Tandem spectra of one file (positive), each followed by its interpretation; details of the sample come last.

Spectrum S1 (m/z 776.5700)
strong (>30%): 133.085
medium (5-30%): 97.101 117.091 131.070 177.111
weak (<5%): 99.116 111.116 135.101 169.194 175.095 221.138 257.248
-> Peaks explained: 177.111 C8H17O4+, 133.085 C6H13O3+. [M+NH4]+ of C38H78O14; a weak lead is CCCCCCCCCCCCOCCOCCOCCOCCOCCOCCOCCOCCOCCOCCOCCOCCOCCO or something close to it. Likely class: Organooxygen compounds. Observed at 17.0 min.
Candidates for C38H78O14 [M+NH4]+, with the chance of each: 41% CCCCCCCCCCCCOCCOCCOCCOCCOCCOCCOCCOCCOCCOCCOCCOCCOCCO | 59% other

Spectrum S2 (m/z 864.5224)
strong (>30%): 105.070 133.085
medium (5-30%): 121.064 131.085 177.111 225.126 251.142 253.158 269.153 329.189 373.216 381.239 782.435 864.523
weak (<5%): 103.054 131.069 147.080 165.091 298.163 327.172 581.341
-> Small ions: 131.085 C10H11+, 105.070 C8H9+. No confident formula. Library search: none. Observed at 17.5 min.

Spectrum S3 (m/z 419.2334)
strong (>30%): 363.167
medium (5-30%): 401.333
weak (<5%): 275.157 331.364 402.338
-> Ion formula C24H36O4P+; adduct and structure open. A better scan would help confirm this. Much of the strong signal is not assigned to this ion. Observed at 17.8 min.

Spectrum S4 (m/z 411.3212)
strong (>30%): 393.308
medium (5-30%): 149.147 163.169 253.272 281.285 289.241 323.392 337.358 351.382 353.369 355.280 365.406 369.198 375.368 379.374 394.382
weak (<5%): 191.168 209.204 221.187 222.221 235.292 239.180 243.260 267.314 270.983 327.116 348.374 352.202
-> Ranked ion formulas (unconfirmed): C23H43N2O4+ 0.79. If right, neutral C23H42N2O4, [M+H]+. Under C23H43N2O4+: assigned ions: 393.308 C23H41N2O3+, 281.285 C19H37O+, 222.221 C15H28N+. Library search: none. Observed at 18.1 min.

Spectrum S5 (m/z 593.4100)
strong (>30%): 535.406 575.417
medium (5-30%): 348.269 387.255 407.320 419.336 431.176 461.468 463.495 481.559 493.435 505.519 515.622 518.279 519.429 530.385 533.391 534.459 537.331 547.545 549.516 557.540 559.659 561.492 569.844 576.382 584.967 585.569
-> Precursor loses NH3 to 576.382, C2H4O2 to 533.391. No confident formula. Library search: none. Observed at 19.7 min.

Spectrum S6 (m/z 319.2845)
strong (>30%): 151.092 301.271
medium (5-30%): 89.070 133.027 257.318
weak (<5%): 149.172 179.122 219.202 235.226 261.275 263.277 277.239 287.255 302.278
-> Tentative composition C18H39O4+. A better scan would help confirm this. Much of the strong signal is not assigned to this ion. Observed at 20.3 min.

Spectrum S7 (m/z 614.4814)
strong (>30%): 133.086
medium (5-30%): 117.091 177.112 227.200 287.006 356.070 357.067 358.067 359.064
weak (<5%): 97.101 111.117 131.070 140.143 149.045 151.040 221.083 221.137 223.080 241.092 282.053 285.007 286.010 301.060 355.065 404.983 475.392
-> Assigned ions: 227.200 C14H27O2+, 177.112 C8H17O4+, 149.045 C5H9O5+, 133.086 C6H13O3+, 131.070 C6H11O3+, 117.091 C6H13O2+. Tentative composition C31H68NO10+. Observed at 20.6 min.
Candidates for C31H64O10 [M+NH4]+, with the chance of each: 22% CCCCCCCCCCCCCOCCOCCOCCOCCOCCOCCOCCOCCOCCO | 4% CC(C)CCCCCCCCCCOCCOCCOCCOCCOCCOCCOCCOCCOCCO | 74% other

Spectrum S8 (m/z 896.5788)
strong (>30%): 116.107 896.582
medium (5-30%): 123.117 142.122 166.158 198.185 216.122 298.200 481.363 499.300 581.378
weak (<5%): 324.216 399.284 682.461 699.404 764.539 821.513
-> Small ions: 166.158 C11H20N+, 123.117 C9H15+. No confident formula. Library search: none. Observed at 22.1 min.

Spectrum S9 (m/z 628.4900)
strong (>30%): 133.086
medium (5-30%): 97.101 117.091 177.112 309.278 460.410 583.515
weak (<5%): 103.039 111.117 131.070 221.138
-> Small ions: 97.101 C7H13+. Ranked ion formulas (unconfirmed): C39H66NO5+ 0.36. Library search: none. Observed at 22.5 min.

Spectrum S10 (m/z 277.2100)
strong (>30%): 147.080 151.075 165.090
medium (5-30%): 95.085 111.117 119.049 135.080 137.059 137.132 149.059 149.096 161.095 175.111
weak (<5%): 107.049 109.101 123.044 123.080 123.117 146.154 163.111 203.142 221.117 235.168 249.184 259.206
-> Small ions: 111.117 C8H15+. No confident formula. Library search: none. Observed at 22.6 min.

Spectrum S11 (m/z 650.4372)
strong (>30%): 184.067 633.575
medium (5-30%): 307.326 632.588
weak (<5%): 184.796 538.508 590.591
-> Tentative composition C33H65NO9P+. Observed at 22.9 min.

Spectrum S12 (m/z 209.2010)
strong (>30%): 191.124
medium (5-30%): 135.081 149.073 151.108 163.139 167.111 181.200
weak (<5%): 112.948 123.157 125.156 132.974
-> Ion formula C13H25N2+; adduct and structure open. A better scan would help confirm this. Much of the strong signal is not assigned to this ion. Observed at 26.2 min.

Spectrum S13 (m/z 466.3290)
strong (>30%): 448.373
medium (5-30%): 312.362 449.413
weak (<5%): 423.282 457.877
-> Ion formula C23H49NO6P+; adduct and structure open. A better scan would help confirm this. Much of the strong signal is not assigned to this ion. Observed at 26.7 min.

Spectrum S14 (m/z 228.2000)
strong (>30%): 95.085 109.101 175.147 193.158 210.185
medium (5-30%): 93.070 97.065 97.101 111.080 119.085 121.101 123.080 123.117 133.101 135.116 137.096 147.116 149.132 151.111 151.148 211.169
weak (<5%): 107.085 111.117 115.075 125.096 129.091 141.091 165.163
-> No confident formula. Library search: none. Observed at 28.0 min.

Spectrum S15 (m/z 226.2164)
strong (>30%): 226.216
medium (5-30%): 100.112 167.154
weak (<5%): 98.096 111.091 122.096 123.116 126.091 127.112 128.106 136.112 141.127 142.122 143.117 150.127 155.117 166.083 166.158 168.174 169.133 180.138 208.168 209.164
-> Tentative composition C14H28NO+. The call may need more than this one scan. Observed at 29.8 min.

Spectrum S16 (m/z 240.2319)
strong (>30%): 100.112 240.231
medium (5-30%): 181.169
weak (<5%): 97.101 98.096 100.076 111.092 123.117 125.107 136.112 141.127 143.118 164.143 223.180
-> Peaks explained: 141.127 C9H17O+, 100.112 C6H14N+. Tentative composition C15H30NO+. Observed at 30.3 min.

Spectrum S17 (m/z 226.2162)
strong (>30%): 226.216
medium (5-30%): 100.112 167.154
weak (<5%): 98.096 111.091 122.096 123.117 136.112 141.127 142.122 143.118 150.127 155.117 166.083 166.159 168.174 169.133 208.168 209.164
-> Tentative composition C14H28NO+. The call may need more than this one scan. Observed at 31.1 min.

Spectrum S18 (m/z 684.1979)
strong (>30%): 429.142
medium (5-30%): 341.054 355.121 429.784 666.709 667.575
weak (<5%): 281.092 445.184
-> Likely siloxane background ion. A better scan would help confirm this. Observed at 34.8 min.

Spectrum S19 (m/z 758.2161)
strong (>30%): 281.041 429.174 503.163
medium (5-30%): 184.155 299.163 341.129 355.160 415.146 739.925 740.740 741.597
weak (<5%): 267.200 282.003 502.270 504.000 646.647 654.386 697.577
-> Likely siloxane background ion. A better scan would help confirm this. Observed at 34.9 min.

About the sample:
Organism: Homo sapiens
Acquired on: LTQ Orbitrap Velos
Study design: Lipidomics of primary human lung fibroblasts infected with recombinant MERS coronavirus (icMERS-CoV) or mock-infected, sampled over a 0 to 48 h time course. The design aims to capture host lipid responses to infection.
This injection: method: lipidomics LC-MS/MS, HSST3 column, positive mode; treatment: icMERS-CoV infection; time: 36 h; material: primary lung fibroblasts
Dataset: Primary human fibroblasts Lipidome response to an icMERS coronavirus (GNPS)
